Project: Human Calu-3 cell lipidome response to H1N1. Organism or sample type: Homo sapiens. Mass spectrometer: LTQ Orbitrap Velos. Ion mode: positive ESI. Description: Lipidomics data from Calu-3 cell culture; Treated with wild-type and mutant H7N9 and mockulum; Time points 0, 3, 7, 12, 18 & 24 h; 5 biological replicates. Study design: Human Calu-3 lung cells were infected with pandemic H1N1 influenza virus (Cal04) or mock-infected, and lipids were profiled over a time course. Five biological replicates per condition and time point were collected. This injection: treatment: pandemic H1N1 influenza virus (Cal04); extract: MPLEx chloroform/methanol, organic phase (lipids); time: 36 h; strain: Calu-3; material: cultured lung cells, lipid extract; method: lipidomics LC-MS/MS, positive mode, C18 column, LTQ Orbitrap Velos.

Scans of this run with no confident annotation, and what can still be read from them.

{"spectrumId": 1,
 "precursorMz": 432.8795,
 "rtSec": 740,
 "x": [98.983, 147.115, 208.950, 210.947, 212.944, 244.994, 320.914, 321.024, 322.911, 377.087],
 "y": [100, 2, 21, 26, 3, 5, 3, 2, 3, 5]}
Reads as inorganic or metal-containing ion. (p = 0.80)

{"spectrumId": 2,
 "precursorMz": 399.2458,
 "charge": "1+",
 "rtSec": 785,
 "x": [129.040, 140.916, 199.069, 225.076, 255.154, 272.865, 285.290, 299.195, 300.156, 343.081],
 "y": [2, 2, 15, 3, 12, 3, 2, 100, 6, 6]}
Not annotated.

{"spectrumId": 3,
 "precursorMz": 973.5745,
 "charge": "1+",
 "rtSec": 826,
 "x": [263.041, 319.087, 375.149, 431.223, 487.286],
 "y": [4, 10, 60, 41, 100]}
Tentative composition C54H82N2NaO12+. A better scan would help confirm this. (p = 0.71)
